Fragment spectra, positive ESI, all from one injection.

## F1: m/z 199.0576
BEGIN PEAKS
70.066 2.9
72.045 0.7
74.097 13.7
83.011 0.6
83.050 0.7
84.960 0.6
97.029 1.4
100.076 3.8
111.044 0.8
125.071 1.6
151.036 7.4 "C6H8NaO3+ (CH4O2 lost)"
153.054 0.7
153.102 4.2
167.031 46.2 "C6H8NaO4+ (CH4O lost)"
169.034 0.7
181.047 51.7 "C7H10NaO4+ (H2O lost)"
181.076 3.2
181.097 1.8
185.029 1.1
188.969 1.0
199.058 100.0 "C7H12NaO5+ precursor"
END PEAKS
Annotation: Likely formula C7H12O5 ([M+Na]+, ion C7H12NaO5+). RT = 0.3 min

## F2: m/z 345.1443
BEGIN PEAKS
61.029 1.4
69.034 3.5
71.050 2.7
81.034 1.6
97.029 9.0 "C5H5O2+"
99.044 1.2
109.028 2.0
116.985 1.2
127.039 3.8
128.984 2.7
156.979 1.3
169.076 97.6 "C11H9N2+"
174.990 1.4
188.969 1.2
200.969 1.9
218.980 5.0
236.990 4.0
296.989 1.3
313.083 2.6
313.118 61.2 "C17H17N2O4+ (CH4O lost)"
327.133 3.4
345.144 100.0 "C18H21N2O5+ precursor"
END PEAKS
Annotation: Likely formula C18H20N2O5 ([M+H]+, ion C18H21N2O5+). RT = 0.3 min

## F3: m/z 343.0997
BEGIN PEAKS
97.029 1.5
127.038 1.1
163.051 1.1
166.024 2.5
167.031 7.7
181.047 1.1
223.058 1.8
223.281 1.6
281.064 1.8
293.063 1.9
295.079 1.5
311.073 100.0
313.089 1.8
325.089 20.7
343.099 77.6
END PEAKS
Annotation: Likely formula C13H20O9 ([M+Na]+, ion C13H20NaO9+). RT = 0.3 min

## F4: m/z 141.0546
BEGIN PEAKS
53.039 30.0 "C4H5+ (C3H4O3 lost)"
55.019 1.9
55.055 12.0 "C4H7+ (C3H2O3 lost)"
56.965 6.5
58.933 2.0
67.055 11.6 "C5H7+ (C2H2O3 lost)"
69.034 2.9
71.050 4.4 "C4H7O+ (C3H2O2 lost)"
81.034 100.0 "C5H5O+ (C2H4O2 lost)"
85.065 13.4 "C5H9O+ (C2O2 lost)"
95.050 20.9 "C6H7O+ (CH2O2 lost)"
97.029 4.7 "C5H5O2+ (C2H4O lost)"
97.065 4.4 "C6H9O+ (CO2 lost)"
109.029 11.5 "C6H5O2+ (CH4O lost)"
113.060 12.7 "C6H9O2+ (CO lost)"
116.973 18.6
117.970 4.3
117.979 3.7
118.968 5.6
123.044 15.2 "C7H7O2+ (H2O lost)"
130.982 4.2
141.055 58.1 "C7H9O3+ precursor"
END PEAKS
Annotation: Likely formula C7H8O3 ([M+H]+, ion C7H9O3+). RT = 0.3 min.
Possible structures for C7H8O3 [M+H]+ (probability): COCc1ccc(C=O)o1 10%; 4-methoxycyclohex-4-ene-1,2-dione, COC1=CCC(=O)C(=O)C1 4%; 4-methoxycyclohex-4-ene-1,3-dione, COC1=CCC(=O)CC1=O 3%; something else 83%

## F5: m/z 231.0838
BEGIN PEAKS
56.966 3.4
81.034 3.1
83.050 3.9
86.097 5.2
97.029 7.6 "C5H5O2+"
98.976 5.4
109.028 2.8
111.044 8.6 "C6H7O2+"
143.019 2.8
147.014 7.8
155.019 6.5
161.029 4.3
167.033 5.2
173.030 8.5
177.007 4.4
179.981 3.3
185.029 12.9
188.986 2.9
199.058 100.0 "C7H12NaO5+ (CH4O lost)"
203.040 4.9
213.074 17.8 "C8H14NaO5+ (H2O lost)"
231.084 92.7 "C8H16NaO6+ precursor"
END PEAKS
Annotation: Ion formula probably C8H16NaO6+. RT = 0.3 min

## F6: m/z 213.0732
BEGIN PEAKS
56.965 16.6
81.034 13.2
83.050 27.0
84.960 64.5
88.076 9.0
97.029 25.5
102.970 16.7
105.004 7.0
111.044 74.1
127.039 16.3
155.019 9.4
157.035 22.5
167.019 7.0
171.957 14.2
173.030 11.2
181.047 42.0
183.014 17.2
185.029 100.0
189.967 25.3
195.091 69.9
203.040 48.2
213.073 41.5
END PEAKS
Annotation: Ion formula probably C8H14NaO5+. This scan alone may not settle the call. Some main peaks are unassigned, so the spectrum may be mixed. RT = 0.3 min

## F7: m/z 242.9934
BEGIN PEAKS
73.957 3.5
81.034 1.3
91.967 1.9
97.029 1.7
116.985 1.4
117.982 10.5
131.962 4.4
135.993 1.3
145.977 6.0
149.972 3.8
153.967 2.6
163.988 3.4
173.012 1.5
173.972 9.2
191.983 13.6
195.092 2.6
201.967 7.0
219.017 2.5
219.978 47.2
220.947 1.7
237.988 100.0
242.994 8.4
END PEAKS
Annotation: Reads as inorganic or metal-containing ion. RT = 0.3 min

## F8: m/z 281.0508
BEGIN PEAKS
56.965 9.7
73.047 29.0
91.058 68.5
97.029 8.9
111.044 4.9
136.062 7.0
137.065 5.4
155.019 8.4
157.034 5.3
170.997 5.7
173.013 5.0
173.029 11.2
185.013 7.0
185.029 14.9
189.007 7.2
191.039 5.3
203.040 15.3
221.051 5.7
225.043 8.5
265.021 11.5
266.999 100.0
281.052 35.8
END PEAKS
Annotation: Reads as siloxane background ion. RT = 0.3 min

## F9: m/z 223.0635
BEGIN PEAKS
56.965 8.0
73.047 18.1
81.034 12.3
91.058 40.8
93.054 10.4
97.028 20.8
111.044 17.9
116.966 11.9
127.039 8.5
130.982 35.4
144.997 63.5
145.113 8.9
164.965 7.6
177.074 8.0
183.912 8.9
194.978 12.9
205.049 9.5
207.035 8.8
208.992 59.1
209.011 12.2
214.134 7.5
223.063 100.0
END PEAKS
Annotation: Fragments with one fitting formula: 93.054 C3H9O3+, 81.034 C5H5O+. RT = 0.3 min

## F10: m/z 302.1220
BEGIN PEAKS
95.993 4.9
97.029 13.9 "C5H5O2+"
105.019 4.7 "C3H5O4+"
108.044 35.6 "C6H6NO+"
126.055 58.2 "C6H8NO2+"
135.977 5.3
186.074 5.8 "C6H13NNaO4+"
212.089 17.0 "C8H15NNaO4+ (C3H6O3 lost)"
222.880 10.1
222.904 9.9
240.083 15.5
266.098 5.0
284.111 100.0 "C11H19NNaO6+ (H2O lost)"
302.123 25.6 "C11H21NNaO7+ precursor"
END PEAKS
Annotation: Likely formula C11H21NO7 ([M+Na]+, ion C11H21NNaO7+). This scan alone may not settle the call. RT = 0.3 min

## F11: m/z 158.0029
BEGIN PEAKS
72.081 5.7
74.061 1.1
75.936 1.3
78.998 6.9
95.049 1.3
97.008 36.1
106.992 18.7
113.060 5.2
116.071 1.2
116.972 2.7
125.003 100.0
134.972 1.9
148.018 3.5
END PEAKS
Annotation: Unassigned. RT = 0.3 min

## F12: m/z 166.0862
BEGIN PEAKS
55.935 5.9
108.045 11.8 "C6H6NO+ (C3H6O lost)"
120.081 100.0 "C8H10N+ phenylalanine immonium"
123.067 5.5
128.987 9.3
137.835 4.3
138.055 9.2 "C7H8NO2+ (C2H4 lost)"
143.002 9.0
148.076 6.4 "C9H10NO+ (H2O lost)"
166.086 51.0 "C9H12NO2+ precursor"
END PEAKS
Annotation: [M+H]+ of C9H11NO2, probably Phenylalanine, NC(Cc1ccccc1)C(=O)O. RT = 0.3 min.
Possible structures for C9H11NO2 [M+H]+ (probability): Phenylalanine, NC(Cc1ccccc1)C(=O)O 74%; something else 26%

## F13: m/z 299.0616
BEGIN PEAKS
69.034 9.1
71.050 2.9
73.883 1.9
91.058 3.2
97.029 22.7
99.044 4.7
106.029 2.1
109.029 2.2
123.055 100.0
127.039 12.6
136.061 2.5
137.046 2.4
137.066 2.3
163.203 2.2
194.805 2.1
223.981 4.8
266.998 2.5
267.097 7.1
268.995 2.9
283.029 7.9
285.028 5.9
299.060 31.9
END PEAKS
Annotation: Fragments with one fitting formula: 97.029 C5H5O2+, 69.034 C4H5O+. Tentative formulas, best first: C12H16N2O3PS+, score 0.09. RT = 0.3 min

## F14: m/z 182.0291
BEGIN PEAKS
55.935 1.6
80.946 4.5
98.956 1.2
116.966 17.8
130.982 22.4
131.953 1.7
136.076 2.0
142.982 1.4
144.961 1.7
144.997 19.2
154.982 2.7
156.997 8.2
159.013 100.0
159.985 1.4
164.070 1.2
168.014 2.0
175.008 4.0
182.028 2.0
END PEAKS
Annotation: Reads as inorganic or metal-containing ion. This scan alone may not settle the call. RT = 0.3 min

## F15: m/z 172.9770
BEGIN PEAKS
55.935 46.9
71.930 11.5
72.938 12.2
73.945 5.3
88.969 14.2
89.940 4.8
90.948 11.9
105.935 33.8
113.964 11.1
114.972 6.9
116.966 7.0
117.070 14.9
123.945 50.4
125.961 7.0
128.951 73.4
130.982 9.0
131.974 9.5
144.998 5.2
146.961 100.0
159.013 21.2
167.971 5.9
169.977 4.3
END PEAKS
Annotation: Reads as inorganic or metal-containing ion. RT = 0.4 min

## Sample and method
Listed for the study as a whole: Botrytis cinerea, Bacillus subtilis
Instrument: Q Exactive HF
Study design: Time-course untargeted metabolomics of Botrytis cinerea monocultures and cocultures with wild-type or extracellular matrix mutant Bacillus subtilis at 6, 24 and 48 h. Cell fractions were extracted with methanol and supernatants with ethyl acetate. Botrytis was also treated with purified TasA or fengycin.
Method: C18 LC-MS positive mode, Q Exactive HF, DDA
Study: Botrytis-Bacillus - Interaction
MassIVE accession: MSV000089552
